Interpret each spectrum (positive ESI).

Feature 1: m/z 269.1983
{"mz": [252.9653, 250.8997, 234.9471, 216.9449, 212.9239, 210.9972, 198.9281, 185.9104, 135.1021, 117.0901], "i": [16, 13, 22, 15, 10, 11, 12, 11, 100, 25], "ion": ["", "", "", "", "", "", "", "", "C6H15O3+", "C6H13O2+"]}
Interpretation: Tentative composition C12H29O6+. A better scan would help confirm this. (p = 0.86). Observed at 1.0 min.

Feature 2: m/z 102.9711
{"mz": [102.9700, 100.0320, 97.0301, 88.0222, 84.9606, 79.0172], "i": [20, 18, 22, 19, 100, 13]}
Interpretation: Mass differences fit H2O to 84.9606. No confident formula. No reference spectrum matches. Observed at 1.1 min.

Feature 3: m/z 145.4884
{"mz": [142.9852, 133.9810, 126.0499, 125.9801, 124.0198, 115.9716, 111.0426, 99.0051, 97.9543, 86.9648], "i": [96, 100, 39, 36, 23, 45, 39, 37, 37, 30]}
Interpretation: Reads as inorganic or metal-containing ion. A better scan would help confirm this. (p = 0.74). Observed at 1.1 min.

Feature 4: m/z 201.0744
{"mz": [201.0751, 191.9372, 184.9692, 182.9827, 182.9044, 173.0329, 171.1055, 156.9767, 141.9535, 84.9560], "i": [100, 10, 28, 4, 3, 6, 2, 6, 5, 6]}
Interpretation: Reads as inorganic or metal-containing ion. A better scan would help confirm this. (p = 0.78). Observed at 1.0 min.

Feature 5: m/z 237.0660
{"mz": [237.0643, 220.0634, 219.0545, 209.0706, 207.0554, 191.0600, 189.0450, 173.0490, 151.0262, 133.0176], "i": [100, 4, 69, 20, 9, 26, 10, 7, 4, 8], "ion": ["precursor", "", "", "C13H9N2O+ (CO lost)", "C13H7N2O+ (CH2O lost)", "C13H7N2+ (CH2O2 lost)", "", "", "", ""]}
Interpretation: Tentative composition C14H9N2O2+. A better scan would help confirm this. (p = 0.88). Observed at 0.8 min.

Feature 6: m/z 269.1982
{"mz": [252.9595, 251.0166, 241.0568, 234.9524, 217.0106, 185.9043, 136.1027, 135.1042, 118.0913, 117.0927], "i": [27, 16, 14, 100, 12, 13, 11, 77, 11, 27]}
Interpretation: Ion formula C12H29O6+; adduct and structure open. A better scan would help confirm this. Some main peaks are unassigned, so the spectrum may be mixed. Observed at 1.0 min.

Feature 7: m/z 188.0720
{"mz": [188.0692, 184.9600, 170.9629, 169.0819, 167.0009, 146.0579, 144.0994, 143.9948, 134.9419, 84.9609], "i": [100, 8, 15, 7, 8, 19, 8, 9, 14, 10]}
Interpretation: Ion formula C11H10NO2+; adduct and structure open. A better scan would help confirm this. Observed at 1.2 min.

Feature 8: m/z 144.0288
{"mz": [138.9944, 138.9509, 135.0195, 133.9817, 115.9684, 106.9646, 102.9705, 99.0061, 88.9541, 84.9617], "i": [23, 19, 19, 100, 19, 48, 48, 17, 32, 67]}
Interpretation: Reads as inorganic or metal-containing ion. (p = 0.80). Observed at 0.9 min.

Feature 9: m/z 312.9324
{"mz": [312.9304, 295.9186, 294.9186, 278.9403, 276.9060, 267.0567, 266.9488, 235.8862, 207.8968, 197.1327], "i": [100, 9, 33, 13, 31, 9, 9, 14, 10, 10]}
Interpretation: Reads as inorganic or metal-containing ion. A better scan would help confirm this. (p = 0.53). Observed at 1.3 min.

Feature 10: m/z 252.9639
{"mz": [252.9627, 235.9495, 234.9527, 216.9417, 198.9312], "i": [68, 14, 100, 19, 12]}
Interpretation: Reads as inorganic or metal-containing ion. (p = 0.80). Observed at 0.8 min.

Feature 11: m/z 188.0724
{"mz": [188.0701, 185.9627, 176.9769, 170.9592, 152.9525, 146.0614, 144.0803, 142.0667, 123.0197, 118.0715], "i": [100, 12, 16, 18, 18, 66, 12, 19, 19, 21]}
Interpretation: Tentative composition C11H10NO2+. Observed at 1.1 min.

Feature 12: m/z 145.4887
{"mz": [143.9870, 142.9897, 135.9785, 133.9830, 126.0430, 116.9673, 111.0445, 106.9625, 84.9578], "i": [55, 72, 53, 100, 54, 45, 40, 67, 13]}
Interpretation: Reads as inorganic or metal-containing ion. A better scan would help confirm this. (p = 0.65). Observed at 1.1 min.

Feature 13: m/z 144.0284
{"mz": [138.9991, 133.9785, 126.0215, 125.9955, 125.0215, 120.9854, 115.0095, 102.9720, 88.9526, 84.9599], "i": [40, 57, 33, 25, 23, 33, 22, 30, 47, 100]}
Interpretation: Reads as inorganic or metal-containing ion. A better scan would help confirm this. (p = 0.78). Observed at 0.9 min.

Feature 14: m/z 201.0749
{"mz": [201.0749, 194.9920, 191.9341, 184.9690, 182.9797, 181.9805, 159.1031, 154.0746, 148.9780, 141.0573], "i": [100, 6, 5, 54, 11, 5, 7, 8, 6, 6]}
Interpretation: Reads as inorganic or metal-containing ion. (p = 0.80). Observed at 1.0 min.

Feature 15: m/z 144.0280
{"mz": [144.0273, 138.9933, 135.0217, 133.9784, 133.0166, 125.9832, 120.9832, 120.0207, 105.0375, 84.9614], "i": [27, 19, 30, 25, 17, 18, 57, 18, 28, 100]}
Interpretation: Reads as inorganic or metal-containing ion. (p = 0.80). Observed at 1.0 min.

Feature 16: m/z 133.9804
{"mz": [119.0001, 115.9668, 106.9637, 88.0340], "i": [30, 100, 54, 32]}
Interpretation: Reads as inorganic or metal-containing ion. A better scan would help confirm this. (p = 0.78). Observed at 1.2 min.

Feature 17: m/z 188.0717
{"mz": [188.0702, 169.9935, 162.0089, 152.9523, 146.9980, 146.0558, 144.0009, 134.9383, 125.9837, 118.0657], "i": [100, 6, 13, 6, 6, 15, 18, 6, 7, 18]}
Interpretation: Tentative composition C11H10NO2+. Observed at 1.2 min.

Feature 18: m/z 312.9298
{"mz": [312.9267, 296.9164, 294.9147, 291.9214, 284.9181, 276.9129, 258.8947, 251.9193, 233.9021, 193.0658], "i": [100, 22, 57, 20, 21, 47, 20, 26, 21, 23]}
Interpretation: Reads as inorganic or metal-containing ion. A better scan would help confirm this. (p = 0.71). Observed at 1.2 min.

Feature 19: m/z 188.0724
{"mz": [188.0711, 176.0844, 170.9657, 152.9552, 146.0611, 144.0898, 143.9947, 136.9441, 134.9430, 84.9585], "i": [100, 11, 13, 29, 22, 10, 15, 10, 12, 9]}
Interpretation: Ion formula C11H10NO2+; adduct and structure open. A better scan would help confirm this. Observed at 1.1 min.

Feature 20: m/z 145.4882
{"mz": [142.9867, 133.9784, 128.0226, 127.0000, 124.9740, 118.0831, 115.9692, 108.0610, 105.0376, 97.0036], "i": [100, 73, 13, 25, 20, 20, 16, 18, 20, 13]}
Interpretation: Reads as inorganic or metal-containing ion. (p = 0.80). Observed at 1.1 min.

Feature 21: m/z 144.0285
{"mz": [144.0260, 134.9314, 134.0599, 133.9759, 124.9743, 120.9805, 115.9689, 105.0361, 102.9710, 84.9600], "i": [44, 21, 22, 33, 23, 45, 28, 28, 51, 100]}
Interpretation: Reads as inorganic or metal-containing ion. (p = 0.80). Observed at 0.9 min.

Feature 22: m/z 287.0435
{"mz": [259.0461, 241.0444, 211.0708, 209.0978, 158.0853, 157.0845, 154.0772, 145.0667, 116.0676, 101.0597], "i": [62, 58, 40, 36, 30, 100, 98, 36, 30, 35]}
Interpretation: No confident formula. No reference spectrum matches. Observed at 1.0 min.

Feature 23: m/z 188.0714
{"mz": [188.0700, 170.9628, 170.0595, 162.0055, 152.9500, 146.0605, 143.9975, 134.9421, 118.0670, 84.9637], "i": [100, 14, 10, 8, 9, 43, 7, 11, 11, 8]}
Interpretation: Ion formula C11H10NO2+; adduct and structure open. Observed at 1.2 min.

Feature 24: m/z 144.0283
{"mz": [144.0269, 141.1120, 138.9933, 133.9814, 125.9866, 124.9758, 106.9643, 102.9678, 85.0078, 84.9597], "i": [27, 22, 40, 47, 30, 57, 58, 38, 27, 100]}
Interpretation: Reads as inorganic or metal-containing ion. (p = 0.80). Observed at 1.0 min.

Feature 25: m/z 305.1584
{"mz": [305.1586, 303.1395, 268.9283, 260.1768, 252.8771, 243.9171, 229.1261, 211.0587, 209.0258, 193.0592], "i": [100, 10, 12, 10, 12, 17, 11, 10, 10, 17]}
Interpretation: Tentative composition C12H26NaO7+. Another ion of the same compound would help confirm this. Observed at 1.1 min.

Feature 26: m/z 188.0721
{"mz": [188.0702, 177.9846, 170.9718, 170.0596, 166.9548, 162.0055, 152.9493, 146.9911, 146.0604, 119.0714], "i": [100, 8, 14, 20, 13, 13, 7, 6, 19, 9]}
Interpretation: Ion formula C11H10NO2+; adduct and structure open. A better scan would help confirm this. Observed at 1.1 min.

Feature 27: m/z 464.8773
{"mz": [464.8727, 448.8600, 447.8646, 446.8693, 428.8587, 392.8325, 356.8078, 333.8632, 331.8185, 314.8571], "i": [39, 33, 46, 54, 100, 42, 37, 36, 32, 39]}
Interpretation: Mass differences fit H2O to 446.8693, 2 H2O to 428.8587. No confident formula. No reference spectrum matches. Observed at 1.2 min.

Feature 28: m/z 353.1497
{"mz": [353.1523, 307.1431, 307.1084, 237.0656, 220.0537, 219.0543, 209.0693, 191.0586], "i": [5, 33, 5, 100, 6, 66, 22, 11], "ion": ["precursor", "C19H19N2O2+ (CH2O2 lost)", "C18H15N2O3+ (C2H6O lost)", "C14H9N2O2+", "", "", "C13H9N2O+", ""]}
Interpretation: Tentative composition C20H21N2O4+. (p = 0.71). Observed at 0.9 min.

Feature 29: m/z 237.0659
{"mz": [237.0654, 220.0604, 219.0547, 209.0716, 207.0507, 191.9373, 191.0601, 169.0380, 151.0289, 133.0161], "i": [100, 6, 42, 18, 3, 3, 16, 3, 9, 5], "ion": ["precursor", "", "", "C13H9N2O+ (CO lost)", "", "", "C13H7N2+ (CH2O2 lost)", "", "", ""]}
Interpretation: C14H9N2O2+; most likely C14H8N2O2 as [M+H]+. No structure assigned. A better scan would help confirm this. (p = 0.82). Observed at 0.8 min.
Candidates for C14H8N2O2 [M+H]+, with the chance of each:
O=c1[nH]c2cc3c4c(cccc4c2[nH]c1=O)C=C3 0.22
O=c1ccc2nc(O)cc3c4ccccc4n1c23 0.09
O=c1cccc(C#CC#Cc2cccc(=O)[nH]2)[nH]1 0.07
not listed 0.62

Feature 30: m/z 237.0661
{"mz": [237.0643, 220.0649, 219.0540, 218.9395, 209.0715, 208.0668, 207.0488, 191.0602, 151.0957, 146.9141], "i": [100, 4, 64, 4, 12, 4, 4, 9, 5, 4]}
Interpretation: Reads as metal adduct ion. (p = 0.87). Observed at 1.2 min.

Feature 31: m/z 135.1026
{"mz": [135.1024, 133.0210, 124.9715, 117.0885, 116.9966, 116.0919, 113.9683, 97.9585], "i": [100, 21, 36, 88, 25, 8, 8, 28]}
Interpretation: Ion formula C6H15O3+; adduct and structure open. A better scan would help confirm this. Observed at 0.9 min.

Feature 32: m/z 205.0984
{"mz": [205.0973, 189.0731, 188.0710, 146.0616], "i": [18, 19, 100, 8], "ion": ["precursor", "", "C11H10NO2+ (NH3 lost)", "C9H8NO+ (C2H5NO lost)"]}
Interpretation: [M+H]+ of C11H12N2O2, probably Tryptophan, NC(Cc1c[nH]c2ccccc12)C(=O)O. Class: Indoles and derivatives. (p = 0.78). Observed at 1.1 min.
Candidates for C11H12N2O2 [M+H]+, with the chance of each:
Tryptophan, NC(Cc1c[nH]c2ccccc12)C(=O)O 0.78
not listed 0.22

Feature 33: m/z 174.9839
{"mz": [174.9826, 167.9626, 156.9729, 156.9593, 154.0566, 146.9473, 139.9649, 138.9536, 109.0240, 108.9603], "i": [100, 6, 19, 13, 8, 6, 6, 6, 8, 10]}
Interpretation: Reads as inorganic or metal-containing ion. A better scan would help confirm this. (p = 0.72). Observed at 1.1 min.

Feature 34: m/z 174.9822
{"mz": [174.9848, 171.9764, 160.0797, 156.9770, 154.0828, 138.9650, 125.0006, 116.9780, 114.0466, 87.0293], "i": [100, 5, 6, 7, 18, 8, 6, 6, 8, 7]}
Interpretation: Reads as inorganic or metal-containing ion. A better scan would help confirm this. (p = 0.78). Observed at 1.1 min.

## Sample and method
Organism or sample type: Homo sapiens
MS platform: maXis
Study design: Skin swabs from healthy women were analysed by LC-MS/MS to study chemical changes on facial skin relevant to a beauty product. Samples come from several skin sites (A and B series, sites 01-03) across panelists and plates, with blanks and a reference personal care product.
Material: facial skin swab
Clinical group: healthy
Method: C18 reverse phase, ESI positive, maXis
Extract: ethanol-water 1:1
Project: Shiseido skin samples
Accession: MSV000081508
